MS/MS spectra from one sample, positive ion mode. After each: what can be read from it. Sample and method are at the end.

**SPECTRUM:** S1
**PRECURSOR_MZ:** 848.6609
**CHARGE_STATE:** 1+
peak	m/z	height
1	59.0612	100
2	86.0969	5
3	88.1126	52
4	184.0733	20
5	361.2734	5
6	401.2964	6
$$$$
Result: Ion formula probably C47H92N3NaO6P+. Another ion of the same compound would help confirm this. (p = 0.69). It comes off at 10.8 min.

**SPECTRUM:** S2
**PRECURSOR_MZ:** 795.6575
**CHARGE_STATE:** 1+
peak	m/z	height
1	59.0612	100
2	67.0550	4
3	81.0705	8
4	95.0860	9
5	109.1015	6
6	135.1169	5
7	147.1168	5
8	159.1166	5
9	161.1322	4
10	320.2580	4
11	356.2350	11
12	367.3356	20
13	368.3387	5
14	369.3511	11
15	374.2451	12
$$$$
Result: By mass alone: 159.1166 C12H15+, 147.1168 C11H15+, 109.1015 C8H13+, 95.0860 C7H11+, 81.0705 C6H9+, 59.0612 C2H7N2+. It comes off at 11.0 min.

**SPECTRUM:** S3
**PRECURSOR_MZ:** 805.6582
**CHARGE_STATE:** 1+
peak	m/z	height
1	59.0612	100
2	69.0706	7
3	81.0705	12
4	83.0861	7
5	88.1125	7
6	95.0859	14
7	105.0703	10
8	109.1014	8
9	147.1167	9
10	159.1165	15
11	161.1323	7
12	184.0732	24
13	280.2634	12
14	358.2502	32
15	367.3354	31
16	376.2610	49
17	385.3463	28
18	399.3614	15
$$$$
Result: By mass alone: 147.1167 C11H15+, 109.1014 C8H13+, 105.0703 C8H9+, 95.0859 C7H11+, 88.1125 C5H14N+, 83.0861 C6H11+, 81.0705 C6H9+, 59.0612 C2H7N2+. It comes off at 10.9 min.

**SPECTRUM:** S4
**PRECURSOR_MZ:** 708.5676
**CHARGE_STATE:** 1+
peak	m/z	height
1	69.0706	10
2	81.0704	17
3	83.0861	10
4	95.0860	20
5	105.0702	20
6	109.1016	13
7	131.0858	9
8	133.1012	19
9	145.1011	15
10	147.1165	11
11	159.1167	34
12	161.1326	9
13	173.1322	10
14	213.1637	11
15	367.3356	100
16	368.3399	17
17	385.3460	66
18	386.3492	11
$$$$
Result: By mass alone: 159.1167 C12H15+, 147.1165 C11H15+, 145.1011 C11H13+, 133.1012 C10H13+, 109.1016 C8H13+, 105.0702 C8H9+, 95.0860 C7H11+, 81.0704 C6H9+. It comes off at 11.0 min.

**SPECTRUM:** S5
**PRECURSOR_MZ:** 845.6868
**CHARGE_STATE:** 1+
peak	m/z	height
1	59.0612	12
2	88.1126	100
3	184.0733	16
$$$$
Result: By mass alone: 88.1126 C5H14N+, 59.0612 C2H7N2+. It comes off at 11.0 min.

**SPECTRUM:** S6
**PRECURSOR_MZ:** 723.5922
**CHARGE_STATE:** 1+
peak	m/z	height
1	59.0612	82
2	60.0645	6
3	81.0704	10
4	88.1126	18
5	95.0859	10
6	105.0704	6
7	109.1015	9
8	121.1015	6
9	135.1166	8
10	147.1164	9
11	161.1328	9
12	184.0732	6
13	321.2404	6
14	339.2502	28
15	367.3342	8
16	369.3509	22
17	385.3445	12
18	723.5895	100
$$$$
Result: By mass alone: 161.1328 C12H17+, 135.1166 C10H15+, 121.1015 C9H13+, 109.1015 C8H13+, 95.0859 C7H11+, 88.1126 C5H14N+, 81.0704 C6H9+, 59.0612 C2H7N2+. It comes off at 10.7 min.

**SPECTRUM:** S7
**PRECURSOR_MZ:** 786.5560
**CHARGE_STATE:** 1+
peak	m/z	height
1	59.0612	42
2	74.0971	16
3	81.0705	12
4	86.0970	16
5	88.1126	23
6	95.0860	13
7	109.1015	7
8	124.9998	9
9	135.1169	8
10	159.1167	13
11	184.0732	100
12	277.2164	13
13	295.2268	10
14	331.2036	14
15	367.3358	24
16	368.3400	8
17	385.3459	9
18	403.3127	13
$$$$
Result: By mass alone: 159.1167 C12H15+, 135.1169 C10H15+, 95.0860 C7H11+, 88.1126 C5H14N+, 86.0970 C5H12N+, 81.0705 C6H9+, 74.0971 C4H12N+, 59.0612 C2H7N2+. It comes off at 10.8 min.

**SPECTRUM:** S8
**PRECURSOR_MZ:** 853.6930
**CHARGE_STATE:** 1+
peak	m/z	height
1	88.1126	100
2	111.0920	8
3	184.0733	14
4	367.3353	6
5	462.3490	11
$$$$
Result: By mass alone: 111.0920 C6H11N2+, 88.1126 C5H14N+. It comes off at 11.5 min.

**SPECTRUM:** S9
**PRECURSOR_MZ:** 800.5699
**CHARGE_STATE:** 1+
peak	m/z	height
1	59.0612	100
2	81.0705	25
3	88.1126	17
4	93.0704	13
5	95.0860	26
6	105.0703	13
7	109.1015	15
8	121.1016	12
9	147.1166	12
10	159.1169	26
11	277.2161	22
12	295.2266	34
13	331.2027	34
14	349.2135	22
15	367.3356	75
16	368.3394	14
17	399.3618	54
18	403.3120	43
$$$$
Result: By mass alone: 159.1169 C12H15+, 109.1015 C8H13+, 105.0703 C8H9+, 95.0860 C7H11+, 93.0704 C7H9+, 88.1126 C5H14N+, 81.0705 C6H9+, 59.0612 C2H7N2+. It comes off at 11.5 min.

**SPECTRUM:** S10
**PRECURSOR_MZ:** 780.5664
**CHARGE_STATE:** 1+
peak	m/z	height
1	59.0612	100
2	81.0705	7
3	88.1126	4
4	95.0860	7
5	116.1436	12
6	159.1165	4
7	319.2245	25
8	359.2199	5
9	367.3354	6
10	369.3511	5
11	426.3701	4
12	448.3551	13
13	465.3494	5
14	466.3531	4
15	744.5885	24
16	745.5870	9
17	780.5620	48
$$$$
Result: By mass alone: 116.1436 C7H18N+, 95.0860 C7H11+, 81.0705 C6H9+, 59.0612 C2H7N2+. It comes off at 10.8 min.

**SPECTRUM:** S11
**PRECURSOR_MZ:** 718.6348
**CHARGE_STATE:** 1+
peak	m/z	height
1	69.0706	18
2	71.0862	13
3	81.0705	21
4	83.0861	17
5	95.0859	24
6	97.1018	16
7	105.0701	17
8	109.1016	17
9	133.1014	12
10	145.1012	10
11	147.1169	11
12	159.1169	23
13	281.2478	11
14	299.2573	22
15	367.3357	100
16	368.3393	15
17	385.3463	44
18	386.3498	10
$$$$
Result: Candidate ion formulas, none certain: C45H84NO5+, score 0.70. If right, neutral C45H80O5, [M+NH4]+. By mass alone: 159.1169 C12H15+, 109.1016 C8H13+, 105.0701 C8H9+, 97.1018 C7H13+, 95.0859 C7H11+, 83.0861 C6H11+, 81.0705 C6H9+, 69.0706 C5H9+. It comes off at 10.7 min.

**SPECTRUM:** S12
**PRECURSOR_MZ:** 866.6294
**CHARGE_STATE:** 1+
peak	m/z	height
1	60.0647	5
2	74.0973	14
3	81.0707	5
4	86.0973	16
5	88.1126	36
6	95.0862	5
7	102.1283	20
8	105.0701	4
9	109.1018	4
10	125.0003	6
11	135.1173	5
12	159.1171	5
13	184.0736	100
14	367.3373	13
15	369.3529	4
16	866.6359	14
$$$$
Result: Ion formula probably C49H89NO9P+. (p = 0.66). It comes off at 10.9 min.

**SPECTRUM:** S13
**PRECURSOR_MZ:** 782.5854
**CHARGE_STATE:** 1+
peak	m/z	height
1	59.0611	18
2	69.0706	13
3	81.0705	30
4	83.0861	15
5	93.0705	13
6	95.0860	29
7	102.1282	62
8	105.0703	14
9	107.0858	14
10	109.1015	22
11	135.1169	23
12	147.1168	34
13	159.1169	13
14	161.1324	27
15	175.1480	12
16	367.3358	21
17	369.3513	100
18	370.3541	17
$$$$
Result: By mass alone: 161.1324 C12H17+, 147.1168 C11H15+, 135.1169 C10H15+, 109.1015 C8H13+, 102.1282 C6H16N+, 95.0860 C7H11+, 81.0705 C6H9+, 59.0611 C2H7N2+. It comes off at 11.1 min.

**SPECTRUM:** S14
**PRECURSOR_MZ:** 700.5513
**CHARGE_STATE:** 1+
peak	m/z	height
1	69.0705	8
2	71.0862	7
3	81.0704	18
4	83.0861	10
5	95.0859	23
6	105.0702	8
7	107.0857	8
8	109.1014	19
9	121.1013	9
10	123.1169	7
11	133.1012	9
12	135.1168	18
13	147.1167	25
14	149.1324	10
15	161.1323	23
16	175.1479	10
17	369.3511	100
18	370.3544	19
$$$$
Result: Candidate ion formulas, none certain: C43H74NO6+, score 0.59. If right, neutral C43H70O6, [M+NH4]+. By mass alone: 161.1323 C12H17+, 149.1324 C11H17+, 147.1167 C11H15+, 135.1168 C10H15+, 109.1014 C8H13+, 95.0859 C7H11+, 83.0861 C6H11+, 81.0704 C6H9+. It comes off at 11.4 min.

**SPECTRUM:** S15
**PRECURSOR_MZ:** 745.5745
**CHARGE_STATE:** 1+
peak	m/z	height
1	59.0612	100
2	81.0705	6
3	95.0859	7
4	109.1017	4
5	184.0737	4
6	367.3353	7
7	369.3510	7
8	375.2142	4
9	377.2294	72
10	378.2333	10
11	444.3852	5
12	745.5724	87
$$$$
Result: By mass alone: 95.0859 C7H11+, 81.0705 C6H9+, 59.0612 C2H7N2+. It comes off at 10.7 min.

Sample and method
Sample origin: Homo sapiens
Material: plasma
Extract: chloroform/methanol (2:1)
Study: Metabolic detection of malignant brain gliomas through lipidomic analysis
Keywords: Malignant brain gliomas, Lipidomics
Repository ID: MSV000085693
